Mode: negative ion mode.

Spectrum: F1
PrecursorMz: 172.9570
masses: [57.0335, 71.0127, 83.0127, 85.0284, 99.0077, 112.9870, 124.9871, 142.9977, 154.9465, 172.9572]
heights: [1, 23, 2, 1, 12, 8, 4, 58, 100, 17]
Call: Likely inorganic or metal-containing ion. Confidence 0.80. The spectrum may be mixed. tR 7.4 min. Energy setting: 30.

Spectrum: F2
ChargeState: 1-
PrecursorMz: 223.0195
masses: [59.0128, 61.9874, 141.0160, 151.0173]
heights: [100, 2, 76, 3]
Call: Probably not a sample metabolite as such: salt cluster ion, C6H9O6Na2-. Confidence 0.97. tR 7.5 min. Energy setting: 30.

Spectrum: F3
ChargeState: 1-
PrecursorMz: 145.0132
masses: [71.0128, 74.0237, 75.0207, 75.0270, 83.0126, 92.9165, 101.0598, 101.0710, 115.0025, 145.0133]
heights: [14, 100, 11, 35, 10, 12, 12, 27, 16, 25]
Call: Tentative composition C5H5O5-. The spectrum may be mixed. tR 7.4 min. Energy setting: 30.

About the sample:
Species: Mus musculus
Instrument: Thermo Q Exactive HF-X Orbitrap
Treatment: fasting 18 h
Extract: acetonitrile/methanol/water 4/4/2
Genotype: hepatic Pptc7 knockout
Method: HILIC negative mode
Material: Liver
Run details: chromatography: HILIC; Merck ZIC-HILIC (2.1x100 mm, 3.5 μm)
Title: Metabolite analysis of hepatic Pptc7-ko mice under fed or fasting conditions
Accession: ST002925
